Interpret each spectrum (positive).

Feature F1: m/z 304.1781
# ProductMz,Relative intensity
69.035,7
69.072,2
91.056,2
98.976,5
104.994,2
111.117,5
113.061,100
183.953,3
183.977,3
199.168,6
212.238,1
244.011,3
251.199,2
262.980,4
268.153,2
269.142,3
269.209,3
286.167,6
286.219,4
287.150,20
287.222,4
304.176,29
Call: By mass alone: 113.061 C6H9O2+, 111.117 C8H15+. Tentative formulas, best first: C14H27ClN3O2+ (46% of fragment height). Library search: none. RT = 17.4 min

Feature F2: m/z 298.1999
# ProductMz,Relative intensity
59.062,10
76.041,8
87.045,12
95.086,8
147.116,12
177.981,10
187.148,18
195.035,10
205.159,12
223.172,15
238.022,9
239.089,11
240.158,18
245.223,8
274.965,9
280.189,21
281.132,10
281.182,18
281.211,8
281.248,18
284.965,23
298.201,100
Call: Neutral losses: H2O to 280.189. By mass alone: 95.086 C7H11+, 87.045 C4H7O2+. No confident formula. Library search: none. RT = 16.3 min

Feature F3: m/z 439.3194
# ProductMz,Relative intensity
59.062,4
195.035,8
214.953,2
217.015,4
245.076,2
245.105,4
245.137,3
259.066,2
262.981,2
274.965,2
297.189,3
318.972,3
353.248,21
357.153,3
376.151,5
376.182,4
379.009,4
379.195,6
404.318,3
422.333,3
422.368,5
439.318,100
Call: Ion formula probably C29H43O3+. RT = 16.8 min

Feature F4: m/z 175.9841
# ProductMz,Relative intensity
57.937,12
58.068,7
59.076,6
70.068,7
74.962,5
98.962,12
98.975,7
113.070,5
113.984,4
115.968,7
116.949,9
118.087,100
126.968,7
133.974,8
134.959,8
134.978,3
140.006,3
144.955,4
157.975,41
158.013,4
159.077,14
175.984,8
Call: Likely inorganic or metal-containing ion. RT = 18.2 min

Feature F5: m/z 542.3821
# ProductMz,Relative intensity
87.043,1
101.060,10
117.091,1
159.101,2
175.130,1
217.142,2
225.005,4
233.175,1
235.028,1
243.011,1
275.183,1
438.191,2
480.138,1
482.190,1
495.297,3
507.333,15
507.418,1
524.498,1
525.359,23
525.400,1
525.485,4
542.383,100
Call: Neutral losses: NH3 to 525.359. Tentative formulas, best first: C33H52NO5+ (60% of fragment height). Top candidate: [M+NH4]+ of C33H48O5. Assuming C33H52NO5+: peaks explained: 525.359 C33H49O5+, 233.175 C12H25O4+, 217.142 C11H21O4+, 159.101 C8H15O3+, 117.091 C6H13O2+, 101.060 C5H9O2+. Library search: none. RT = 17.1 min

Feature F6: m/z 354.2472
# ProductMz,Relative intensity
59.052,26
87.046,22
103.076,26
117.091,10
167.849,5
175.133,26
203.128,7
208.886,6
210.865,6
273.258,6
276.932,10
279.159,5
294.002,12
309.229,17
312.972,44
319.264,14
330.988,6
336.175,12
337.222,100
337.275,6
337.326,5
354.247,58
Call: Neutral losses: NH3 to 337.222, CH3NO to 309.229. By mass alone: 103.076 C5H11O2+. No confident formula. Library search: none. RT = 16.6 min

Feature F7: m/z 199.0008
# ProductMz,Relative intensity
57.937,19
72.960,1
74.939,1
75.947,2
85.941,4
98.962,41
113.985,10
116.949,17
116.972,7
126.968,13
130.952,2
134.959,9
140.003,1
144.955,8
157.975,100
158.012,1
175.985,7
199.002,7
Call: Likely inorganic or metal-containing ion. RT = 18.3 min

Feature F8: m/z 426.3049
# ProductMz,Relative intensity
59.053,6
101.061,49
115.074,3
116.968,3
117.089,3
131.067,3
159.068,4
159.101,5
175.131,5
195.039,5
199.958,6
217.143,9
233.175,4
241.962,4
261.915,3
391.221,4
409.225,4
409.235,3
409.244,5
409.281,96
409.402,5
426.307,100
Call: Ion formula probably C20H44NO8+. RT = 18.0 min.
Structure candidates for C20H40O8 [M+NH4]+, most likely first: CC(=O)OCC(C)OCC(C)OCC(C)OCC(C)OCC(C)OCC(C)O (in silico) 0.11 | none of these 0.89
Peak formulas, by exact mass: 101.061 C5H9O2+ | 159.101 C8H15O3+ | 217.143 C11H21O4+ | 233.175 C12H25O4+ | 409.281 C20H41O8+ (loss of NH3) | 426.307 C20H44NO8+ (precursor)

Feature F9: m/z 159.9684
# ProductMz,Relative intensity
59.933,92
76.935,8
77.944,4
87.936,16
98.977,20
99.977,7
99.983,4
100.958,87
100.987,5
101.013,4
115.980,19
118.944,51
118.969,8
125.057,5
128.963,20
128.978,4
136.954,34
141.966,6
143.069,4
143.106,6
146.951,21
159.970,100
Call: Likely inorganic or metal-containing ion. RT = 17.7 min

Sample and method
Method: positive mode
Run type: pooled QC
Data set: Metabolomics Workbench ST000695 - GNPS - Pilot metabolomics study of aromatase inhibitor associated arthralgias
